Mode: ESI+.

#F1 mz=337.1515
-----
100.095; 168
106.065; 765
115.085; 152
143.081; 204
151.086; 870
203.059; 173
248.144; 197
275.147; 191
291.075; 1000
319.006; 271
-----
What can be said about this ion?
Small ions: 115.085 C5H11N2O+, 106.065 C7H8N+. Formula: undetermined. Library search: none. Retention time: 2.2 min.

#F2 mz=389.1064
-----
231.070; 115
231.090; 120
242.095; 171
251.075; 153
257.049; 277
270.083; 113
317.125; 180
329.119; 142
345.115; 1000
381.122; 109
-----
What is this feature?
Tentative composition C18H17F3N2NaO3+. This ion alone may not settle the call. Retention time: 2.1 min.
Peak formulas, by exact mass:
  345.115 = C17H17F3N2NaO+
  251.075 = C11H11F3N2Na+

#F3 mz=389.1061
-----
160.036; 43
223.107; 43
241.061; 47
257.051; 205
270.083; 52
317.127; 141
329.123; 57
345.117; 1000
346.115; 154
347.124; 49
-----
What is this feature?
Tentative composition C18H17F3N2NaO3+. This ion alone may not settle the call. Retention time: 2.1 min.
Peak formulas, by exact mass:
  345.117 = C17H17F3N2NaO+

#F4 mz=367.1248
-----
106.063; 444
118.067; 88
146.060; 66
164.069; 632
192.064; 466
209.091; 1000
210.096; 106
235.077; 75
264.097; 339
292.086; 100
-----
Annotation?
Likely formula C18H17F3N2O3 ([M+H]+, ion C18H18F3N2O3+). A better scan would help confirm this. Retention time: 2.1 min.
Peak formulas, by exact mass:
  264.097 = C15H13F3N+
  235.077 = C13H12FO3+
  209.091 = C10H13N2O3+
  192.064 = C10H10NO3+
  164.069 = C9H10NO2+
  146.060 = C6H9FNO2+
  118.067 = C5H9FNO+
  106.063 = C7H8N+
Ranked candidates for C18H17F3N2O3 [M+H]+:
  Ridogrel, O=C(O)CCCCON=C(c1cccnc1)c1cccc(C(F)(F)F)c1: 25%
  other: 75%

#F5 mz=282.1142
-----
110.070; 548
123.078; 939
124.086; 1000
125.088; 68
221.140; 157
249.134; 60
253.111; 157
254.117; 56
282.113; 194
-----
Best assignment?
Small ions: 124.086 C6H10N3+. Formula: undetermined. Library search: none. Retention time: 2.1 min.

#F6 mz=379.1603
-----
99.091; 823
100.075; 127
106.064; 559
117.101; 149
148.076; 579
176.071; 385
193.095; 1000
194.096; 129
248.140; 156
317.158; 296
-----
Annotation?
Tentative composition C17H23N4O6+. Retention time: 2.2 min.
Peak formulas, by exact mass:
  317.158 = C16H21N4O3+
  248.140 = C15H20O3+•
  193.095 = C10H13N2O2+
  176.071 = C10H10NO2+
  148.076 = C9H10NO+
  117.101 = C5H13N2O+
  106.064 = C7H8N+
  100.075 = C5H10NO+
  99.091 = C5H11N2+

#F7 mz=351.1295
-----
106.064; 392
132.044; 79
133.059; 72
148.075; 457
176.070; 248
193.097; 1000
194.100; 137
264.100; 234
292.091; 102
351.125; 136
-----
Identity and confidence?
Small ions: 106.064 C7H8N+. Formula candidates: C15H19N4O6+, score 0.24. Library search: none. Retention time: 2.1 min.

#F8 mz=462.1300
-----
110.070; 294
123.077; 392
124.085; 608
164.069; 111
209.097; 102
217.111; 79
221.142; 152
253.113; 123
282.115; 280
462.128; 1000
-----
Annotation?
Small ions: 110.070 C5H8N3+. Formula: undetermined. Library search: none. Retention time: 2.2 min.

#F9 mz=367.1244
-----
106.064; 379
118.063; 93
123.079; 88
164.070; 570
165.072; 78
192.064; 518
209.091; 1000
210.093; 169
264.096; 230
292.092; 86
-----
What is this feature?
Likely formula C18H17F3N2O3 ([M+H]+, ion C18H18F3N2O3+). A better scan would help confirm this. Retention time: 2.1 min.
Peak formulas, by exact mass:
  292.092 = C16H13F3NO+
  264.096 = C15H13F3N+
  209.091 = C10H13N2O3+
  192.064 = C10H10NO3+
  123.079 = C8H11O+
  106.064 = C7H8N+
Ranked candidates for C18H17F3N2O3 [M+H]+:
  Ridogrel, O=C(O)CCCCON=C(c1cccnc1)c1cccc(C(F)(F)F)c1: 25%
  other: 75%

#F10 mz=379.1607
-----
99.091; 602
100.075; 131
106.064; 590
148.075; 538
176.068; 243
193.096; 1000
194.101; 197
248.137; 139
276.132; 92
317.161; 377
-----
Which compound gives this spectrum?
Tentative composition C17H23N4O6+. Retention time: 2.3 min.
Peak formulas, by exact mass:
  276.132 = C14H18N3O3+
  248.137 = C13H18N3O2+
  193.096 = C10H13N2O2+
  176.068 = C8H8N4O+•
  148.075 = C9H10NO+
  106.064 = C7H8N+
  100.075 = C5H10NO+
  99.091 = C5H11N2+

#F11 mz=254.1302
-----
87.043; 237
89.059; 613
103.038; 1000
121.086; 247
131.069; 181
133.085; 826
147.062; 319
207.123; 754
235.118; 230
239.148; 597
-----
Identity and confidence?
Formula: undetermined. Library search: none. Retention time: 2.2 min.

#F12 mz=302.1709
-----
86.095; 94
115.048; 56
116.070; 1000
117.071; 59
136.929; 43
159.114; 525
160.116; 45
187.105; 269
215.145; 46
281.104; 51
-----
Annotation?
Likely formula C13H23N3O5 ([M+H]+, ion C13H24N3O5+). A better scan would help confirm this. Retention time: 2.2 min.
Peak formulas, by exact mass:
  116.070 = C5H10NO2+
  115.048 = C4H7N2O2+
  86.095 = C5H12N+
Ranked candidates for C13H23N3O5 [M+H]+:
  CC(C)CC(NC(=O)CN)C(=O)N1CC(O)CC1C(=O)O: 8%
  CCC(C)C(NC(=O)CN)C(=O)N1CC(O)CC1C(=O)O (in silico): 4%
  other: 88%

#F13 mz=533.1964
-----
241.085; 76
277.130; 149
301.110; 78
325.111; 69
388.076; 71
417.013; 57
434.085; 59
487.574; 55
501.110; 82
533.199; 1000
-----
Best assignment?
Formula: undetermined. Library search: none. Retention time: 2.0 min.

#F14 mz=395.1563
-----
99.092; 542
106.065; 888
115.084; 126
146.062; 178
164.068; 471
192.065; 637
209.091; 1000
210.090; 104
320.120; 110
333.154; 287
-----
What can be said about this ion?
Small ions: 106.065 C7H8N+, 99.092 C5H11N2+. Formula: undetermined. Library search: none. Retention time: 2.3 min.

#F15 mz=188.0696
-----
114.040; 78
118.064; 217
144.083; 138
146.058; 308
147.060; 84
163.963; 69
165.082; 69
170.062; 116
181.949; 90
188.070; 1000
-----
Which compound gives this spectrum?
The ion is C11H10NO2+. Retention time: 2.1 min.

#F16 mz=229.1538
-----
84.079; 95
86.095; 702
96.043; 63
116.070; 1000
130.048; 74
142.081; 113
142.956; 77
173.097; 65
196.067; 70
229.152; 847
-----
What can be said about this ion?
Likely formula C11H20N2O3 ([M+H]+, ion C11H21N2O3+). A better scan would help confirm this. Retention time: 2.2 min.
Peak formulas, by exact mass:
  229.152 = C11H21N2O3+ (precursor)
  130.048 = C5H8NO3+
  116.070 = C5H10NO2+
  96.043 = C5H6NO+
  86.095 = C5H12N+

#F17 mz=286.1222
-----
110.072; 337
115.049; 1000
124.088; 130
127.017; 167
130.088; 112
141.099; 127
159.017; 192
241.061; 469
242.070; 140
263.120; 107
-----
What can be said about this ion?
Small ions: 115.049 C4H7N2O2+. Formula: undetermined. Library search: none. Retention time: 2.2 min.

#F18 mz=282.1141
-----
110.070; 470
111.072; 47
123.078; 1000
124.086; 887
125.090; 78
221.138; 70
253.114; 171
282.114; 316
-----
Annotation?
Small ions: 110.070 C5H8N3+. Formula: undetermined. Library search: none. Retention time: 2.1 min.

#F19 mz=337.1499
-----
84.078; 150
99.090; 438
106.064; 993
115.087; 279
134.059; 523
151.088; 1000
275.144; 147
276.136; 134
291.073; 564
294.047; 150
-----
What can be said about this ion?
The ion is C15H21N4O5+. A better scan would help confirm this. Retention time: 2.3 min.

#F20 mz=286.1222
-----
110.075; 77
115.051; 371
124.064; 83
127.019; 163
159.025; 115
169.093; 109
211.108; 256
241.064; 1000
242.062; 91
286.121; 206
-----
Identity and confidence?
Precursor loses C2H7N to 241.064. Formula: undetermined. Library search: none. Retention time: 2.2 min.

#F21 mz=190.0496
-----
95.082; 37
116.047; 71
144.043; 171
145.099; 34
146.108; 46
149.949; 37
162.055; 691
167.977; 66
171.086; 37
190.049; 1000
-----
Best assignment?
Likely Kynurenic acid, O=C(O)c1cc(=O)c2ccccc2[nH]1 (C10H7NO3, [M+H]+). Class: Quinolines and derivatives. A better scan would help confirm this. Retention time: 2.3 min.
Peak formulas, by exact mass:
  190.049 = C10H8NO3+ (precursor)
  162.055 = C9H8NO2+
  144.043 = C9H6NO+
Ranked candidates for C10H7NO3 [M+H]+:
  Kynurenic acid, O=C(O)c1cc(=O)c2ccccc2[nH]1: 74%
  8-hydroxy-2-quinolinecarboxylic acid, O=C(O)c1ccc2cccc(O)c2n1: 5%
  other: 21%

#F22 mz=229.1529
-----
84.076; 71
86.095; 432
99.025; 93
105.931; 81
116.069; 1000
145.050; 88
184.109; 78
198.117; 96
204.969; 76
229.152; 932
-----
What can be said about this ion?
Likely formula C11H20N2O3 ([M+H]+, ion C11H21N2O3+). Class: Carboxylic acids and derivatives. A better scan would help confirm this. Retention time: 2.2 min.
Peak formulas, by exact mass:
  229.152 = C11H21N2O3+ (precursor)
  116.069 = C5H10NO2+
  86.095 = C5H12N+
Ranked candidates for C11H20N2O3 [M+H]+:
  H-Ile-Pro-OH, CCC(C)C(N)C(=O)N1CCCC1C(=O)O: 17%
  Leucylproline, CC(C)CC(N)C(=O)N1CCCC1C(=O)O: 13%
  other: 70%

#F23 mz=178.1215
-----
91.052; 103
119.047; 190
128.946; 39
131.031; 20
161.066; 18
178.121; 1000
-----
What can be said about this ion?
Tentative composition C11H16NO+. A better scan would help confirm this. Retention time: 2.0 min.

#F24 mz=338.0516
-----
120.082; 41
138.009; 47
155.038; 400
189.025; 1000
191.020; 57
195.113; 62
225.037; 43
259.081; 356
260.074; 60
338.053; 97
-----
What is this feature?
Likely famotidine, NC(N)=Nc1nc(CSCCC(N)=NS(N)(=O)=O)cs1 (C8H15N7O2S3, [M+H]+). Class: Azoles. Retention time: 2.1 min.
Peak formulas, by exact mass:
  338.053 = C8H16N7O2S3+ (precursor)
  260.074 = C7H14N7S2+
  189.025 = C5H9N4S2+
  155.038 = C5H7N4S+
Ranked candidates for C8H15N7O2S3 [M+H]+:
  famotidine, NC(N)=Nc1nc(CSCCC(N)=NS(N)(=O)=O)cs1: 90%
  other: 10%

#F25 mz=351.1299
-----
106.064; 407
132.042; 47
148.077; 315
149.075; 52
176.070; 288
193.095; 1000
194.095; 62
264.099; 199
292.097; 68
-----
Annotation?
Small ions: 106.064 C7H8N+. Formula candidates: C18H18F3N2O2+, score 0.21. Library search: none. Retention time: 2.0 min.

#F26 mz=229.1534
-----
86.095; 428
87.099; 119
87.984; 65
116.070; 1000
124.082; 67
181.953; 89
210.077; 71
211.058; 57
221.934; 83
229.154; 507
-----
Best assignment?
Likely formula C11H20N2O3 ([M+H]+, ion C11H21N2O3+). Class: Carboxylic acids and derivatives. A better scan would help confirm this. Retention time: 2.2 min.
Peak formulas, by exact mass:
  229.154 = C11H21N2O3+ (precursor)
  116.070 = C5H10NO2+
  86.095 = C5H12N+

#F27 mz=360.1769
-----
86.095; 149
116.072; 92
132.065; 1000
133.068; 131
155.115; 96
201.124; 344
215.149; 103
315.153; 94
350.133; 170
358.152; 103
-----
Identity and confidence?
Small ions: 132.065 C5H10NO3+, 86.095 C5H12N+. Formula: undetermined. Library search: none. Retention time: 2.2 min.

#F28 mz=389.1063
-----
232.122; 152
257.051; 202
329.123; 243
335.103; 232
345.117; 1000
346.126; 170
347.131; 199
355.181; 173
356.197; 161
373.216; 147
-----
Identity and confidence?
Tentative composition C18H17F3N2NaO3+. This ion alone may not settle the call. Retention time: 2.1 min.
Peak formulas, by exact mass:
  345.117 = C17H17F3N2NaO+

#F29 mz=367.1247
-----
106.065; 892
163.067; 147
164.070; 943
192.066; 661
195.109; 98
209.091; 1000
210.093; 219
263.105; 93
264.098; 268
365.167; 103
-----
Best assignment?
Likely formula C18H17F3N2O3 ([M+H]+, ion C18H18F3N2O3+). A better scan would help confirm this. Retention time: 2.1 min.
Peak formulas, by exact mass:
  263.105 = C15H16FO3+
  209.091 = C10H13N2O3+
  192.066 = C13H8N2+•
  164.070 = C9H10NO2+
  163.067 = C6H9F2N2O+
Ranked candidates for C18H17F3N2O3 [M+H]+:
  Ridogrel, O=C(O)CCCCON=C(c1cccnc1)c1cccc(C(F)(F)F)c1: 25%
  other: 75%

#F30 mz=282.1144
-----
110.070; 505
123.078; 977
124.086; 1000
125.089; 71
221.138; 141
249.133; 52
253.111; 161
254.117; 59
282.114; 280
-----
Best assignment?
Small ions: 124.086 C6H10N3+, 110.070 C5H8N3+. Formula: undetermined. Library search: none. Retention time: 2.1 min.

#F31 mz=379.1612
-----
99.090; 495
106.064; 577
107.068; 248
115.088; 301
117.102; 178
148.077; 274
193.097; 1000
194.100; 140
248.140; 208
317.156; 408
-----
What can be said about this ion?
Tentative composition C17H23N4O6+. Retention time: 2.2 min.
Peak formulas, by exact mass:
  248.140 = C15H20O3+•
  193.097 = C10H13N2O2+
  117.102 = C5H13N2O+
  106.064 = C7H8N+
  99.090 = C5H11N2+

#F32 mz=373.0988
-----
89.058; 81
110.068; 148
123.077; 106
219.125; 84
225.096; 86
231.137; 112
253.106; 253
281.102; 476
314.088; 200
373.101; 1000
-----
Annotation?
Small ions: 89.058 C4H9O2+. Formula: undetermined. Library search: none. Retention time: 2.2 min.

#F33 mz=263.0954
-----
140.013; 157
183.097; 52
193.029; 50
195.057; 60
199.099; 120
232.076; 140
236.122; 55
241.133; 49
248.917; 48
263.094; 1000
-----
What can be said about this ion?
[M+H]+ of C12H14N4OS: Thiochrome, CC1=C(CCO)SC2=Nc3nc(C)ncc3CN21. Retention time: 2.1 min.

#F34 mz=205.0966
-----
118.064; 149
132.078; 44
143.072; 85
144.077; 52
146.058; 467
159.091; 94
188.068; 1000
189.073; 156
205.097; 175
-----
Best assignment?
Likely Tryptophan, NC(Cc1c[nH]c2ccccc12)C(=O)O (C11H12N2O2, [M+H]+). Class: Indoles and derivatives. Retention time: 2.2 min.
Peak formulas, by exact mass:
  205.097 = C11H13N2O2+ (precursor)
  188.068 = C11H10NO2+
  159.091 = C10H11N2+ tryptophan immonium
  146.058 = C9H8NO+
  118.064 = C8H8N+
Ranked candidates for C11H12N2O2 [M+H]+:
  Tryptophan, NC(Cc1c[nH]c2ccccc12)C(=O)O: 82%
  other: 18%

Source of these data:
Species: Homo sapiens
Instrument: maXis impact HD
Preparation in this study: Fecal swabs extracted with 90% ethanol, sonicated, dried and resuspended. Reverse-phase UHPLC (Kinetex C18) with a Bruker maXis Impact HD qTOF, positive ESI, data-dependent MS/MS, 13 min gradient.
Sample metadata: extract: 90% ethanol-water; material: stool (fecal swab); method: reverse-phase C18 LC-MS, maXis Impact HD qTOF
Study: American Gut Phase 1 - Metabolomics
Tags: human, stool, fecal, metabolome
Repository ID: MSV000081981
